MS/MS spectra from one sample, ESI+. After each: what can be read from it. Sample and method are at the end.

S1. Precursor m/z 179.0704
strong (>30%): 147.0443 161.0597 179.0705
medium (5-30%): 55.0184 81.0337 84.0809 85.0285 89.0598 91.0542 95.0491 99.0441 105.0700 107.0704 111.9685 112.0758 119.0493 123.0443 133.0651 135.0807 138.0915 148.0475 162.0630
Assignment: Likely Coniferyl aldehyde, COc1cc(C=CC=O)ccc1O or a close isomer (C10H10O3, [M+H]+). Likely class: Phenols. tR 3.0 min.
Annotated peaks: 55.0184 C3H3O+ (C7H8O2 lost) | 81.0337 C5H5O+ (C5H6O2 lost) | 85.0285 C4H5O2+ (C6H6O lost) | 91.0542 C7H7+ (C3H4O3 lost) | 95.0491 C6H7O+ (C4H4O2 lost) | 99.0441 C5H7O2+ (C5H4O lost) | 105.0700 C8H9+ (C2H2O3 lost) | 119.0493 C8H7O+ (C2H4O2 lost) | 123.0443 C7H7O2+ (C3H4O lost) | 133.0651 C9H9O+ (CH2O2 lost) | 135.0807 C9H11O+ (CO2 lost) | 147.0443 C9H7O2+ (CH4O lost) | 161.0597 C10H9O2+ (H2O lost) | 179.0705 precursor
Ranked candidates for C10H10O3 [M+H]+: Coniferyl aldehyde, COc1cc(C=CC=O)ccc1O, p=0.47 | 3-(3-hydroxy-4-methoxyphenyl)prop-2-enal, COc1ccc(C=CC=O)cc1O, p=0.07 | 3-(2-hydroxy-3-methoxyphenyl)prop-2-enal, COc1cccc(C=CC=O)c1O, p=0.04 | none of these, p=0.42

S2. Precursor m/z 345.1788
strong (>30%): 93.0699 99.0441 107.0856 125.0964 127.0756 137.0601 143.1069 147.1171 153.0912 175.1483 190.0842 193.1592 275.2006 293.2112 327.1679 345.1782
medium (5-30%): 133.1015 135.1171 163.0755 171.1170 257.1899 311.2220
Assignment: Tentative composition C17H26N2NaO4+. This ion alone may not settle the call. tR 3.2 min.
Annotated peaks: 93.0699 C7H9+ | 99.0441 C5H7O2+ | 107.0856 C8H11+ | 125.0964 C8H13O+ | 127.0756 C7H11O2+ | 133.1015 C10H13+ | 135.1171 C10H15+ | 137.0601 C8H9O2+ | 143.1069 C8H15O2+ | 147.1171 C11H15+ (C6H11N2NaO4 lost) | 153.0912 C9H13O2+ (C8H13N2NaO2 lost) | 163.0755 C10H11O2+ (C7H15N2NaO2 lost) | 171.1170 C13H15+ (C4H11N2NaO4 lost) | 175.1483 C13H19+ (C4H7N2NaO4 lost) | 190.0842 C9H13NNaO2+ (C8H13NO2 lost) | 193.1592 C13H21O+ (C4H5N2NaO3 lost) | 327.1679 C17H24N2NaO3+ (H2O lost) | 345.1782 precursor

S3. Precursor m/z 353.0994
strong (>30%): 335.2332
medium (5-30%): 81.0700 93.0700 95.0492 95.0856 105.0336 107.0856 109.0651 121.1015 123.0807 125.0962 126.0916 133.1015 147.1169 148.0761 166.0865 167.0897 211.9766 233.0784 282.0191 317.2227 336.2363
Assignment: Ion formula C18H18NaO6+; adduct and structure open. This ion alone may not settle the call. tR 3.2 min.

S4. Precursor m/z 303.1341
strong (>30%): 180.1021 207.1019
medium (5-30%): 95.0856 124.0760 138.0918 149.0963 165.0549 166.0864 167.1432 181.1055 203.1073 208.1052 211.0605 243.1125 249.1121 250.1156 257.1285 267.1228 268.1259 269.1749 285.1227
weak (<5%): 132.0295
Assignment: Ion formula C16H19N2O4+; adduct and structure open. A better scan would help confirm this. tR 3.3 min.
Annotated peaks: 95.0856 C7H11+ | 124.0760 C7H10NO+ (C9H9NO3 lost) | 132.0295 C4H6NO4+ (C12H13N lost) | 138.0918 C8H12NO+ (C8H7NO3 lost) | 149.0963 C10H13O+ (C6H6N2O3 lost) | 165.0549 C9H9O3+ (C7H10N2O lost) | 166.0864 C9H12NO2+ (C7H7NO2 lost) | 180.1021 C10H14NO2+ (C6H5NO2 lost) | 203.1073 C13H15O2+ (C3H4N2O2 lost) | 207.1019 C12H15O3+ (C4H4N2O lost) | 243.1125 C14H15N2O2+ (C2H4O2 lost) | 249.1121 C14H17O4+ (C2H2N2 lost) | 257.1285 C15H17N2O2+ (CH2O2 lost)

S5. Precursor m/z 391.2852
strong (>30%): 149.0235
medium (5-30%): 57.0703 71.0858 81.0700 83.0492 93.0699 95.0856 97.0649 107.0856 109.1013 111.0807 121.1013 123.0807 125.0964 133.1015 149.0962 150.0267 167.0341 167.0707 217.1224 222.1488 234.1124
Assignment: Tentative composition C24H39O4+. Likely class: Benzene and substituted derivatives. tR 3.5 min.
Annotated peaks: 57.0703 C4H9+ | 71.0858 C5H11+ | 81.0700 C6H9+ | 83.0492 C5H7O+ | 93.0699 C7H9+ | 95.0856 C7H11+ | 97.0649 C6H9O+ | 107.0856 C8H11+ | 109.1013 C8H13+ | 111.0807 C7H11O+ | 121.1013 C9H13+ | 123.0807 C8H11O+ | 125.0964 C8H13O+ | 133.1015 C10H13+ | 149.0235 C8H5O3+ | 149.0962 C10H13O+ | 167.0341 C8H7O4+ | 167.0707 C9H11O3+ | 217.1224 C14H17O2+ (C10H22O2 lost)

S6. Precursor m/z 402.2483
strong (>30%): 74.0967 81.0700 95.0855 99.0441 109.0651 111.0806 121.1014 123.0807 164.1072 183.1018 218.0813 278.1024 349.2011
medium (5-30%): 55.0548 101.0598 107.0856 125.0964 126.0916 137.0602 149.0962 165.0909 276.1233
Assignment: Tentative composition C20H36NO7+. tR 3.5 min.
Annotated peaks: 55.0548 C4H7+ | 81.0700 C6H9+ | 95.0855 C7H11+ | 99.0441 C5H7O2+ | 101.0598 C5H9O2+ | 107.0856 C8H11+ | 109.0651 C7H9O+ | 111.0806 C7H11O+ | 121.1014 C9H13+ | 123.0807 C8H11O+ | 125.0964 C8H13O+ | 137.0602 C8H9O2+ | 149.0962 C10H13O+ | 164.1072 C10H14NO+ | 165.0909 C10H13O2+ | 183.1018 C10H15O3+ | 218.0813 C12H12NO3+ (C8H24O4 lost) | 349.2011 C20H29O5+ (2 H2O + NH3 lost)

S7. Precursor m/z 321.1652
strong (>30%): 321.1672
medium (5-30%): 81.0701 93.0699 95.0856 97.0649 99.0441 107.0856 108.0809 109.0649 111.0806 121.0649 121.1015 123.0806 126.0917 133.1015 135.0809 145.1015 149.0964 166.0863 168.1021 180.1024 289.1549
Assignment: Tentative formulas, best first: C13H25N2O7+ 0.89. The first would be C13H24N2O7 as [M+H]+. If C13H25N2O7+: fragment formulas: 180.1024 C10H14NO2+, 168.1021 C9H14NO2+, 166.0863 C9H12NO2+, 149.0964 C10H13O+, 145.1015 C11H13+, 135.0809 C9H11O+, 133.1015 C10H13+, 126.0917 C7H12NO+, 123.0806 C8H11O+, 121.1015 C9H13+, 121.0649 C8H9O+, 111.0806 C7H11O+, 109.0649 C7H9O+, 108.0809 C7H10N+, 107.0856 C8H11+, 99.0441 C5H7O2+, 97.0649 C6H9O+, 95.0856 C7H11+, 93.0699 C7H9+, 81.0701 C6H9+. tR 3.6 min.

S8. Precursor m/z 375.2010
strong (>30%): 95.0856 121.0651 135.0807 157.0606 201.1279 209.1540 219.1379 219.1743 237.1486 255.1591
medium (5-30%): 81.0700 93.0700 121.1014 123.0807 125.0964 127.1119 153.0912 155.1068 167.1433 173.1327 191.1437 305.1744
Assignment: C18H31O8+; most likely C18H30O8 as [M+H]+. No structure assigned. tR 3.6 min.
Annotated peaks: 81.0700 C6H9+ | 93.0700 C7H9+ | 95.0856 C7H11+ | 121.0651 C8H9O+ | 121.1014 C9H13+ | 123.0807 C8H11O+ | 125.0964 C8H13O+ | 127.1119 C8H15O+ | 135.0807 C9H11O+ | 153.0912 C9H13O2+ | 155.1068 C9H15O2+ | 167.1433 C11H19O+ | 173.1327 C13H17+ | 191.1437 C13H19O+ (C5H12O7 lost) | 201.1279 C14H17O+ (C4H14O7 lost) | 209.1540 C13H21O2+ (C5H10O6 lost) | 219.1743 C15H23O+ (C3H8O7 lost) | 237.1486 C14H21O3+ (C4H10O5 lost) | 255.1591 C14H23O4+ (C4H8O4 lost)

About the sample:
Organism: Homo sapiens
Mass spectrometer: Q Exactive
Study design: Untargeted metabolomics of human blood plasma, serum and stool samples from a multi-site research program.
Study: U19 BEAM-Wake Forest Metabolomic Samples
Tags: Serum, Plasma, Fecal
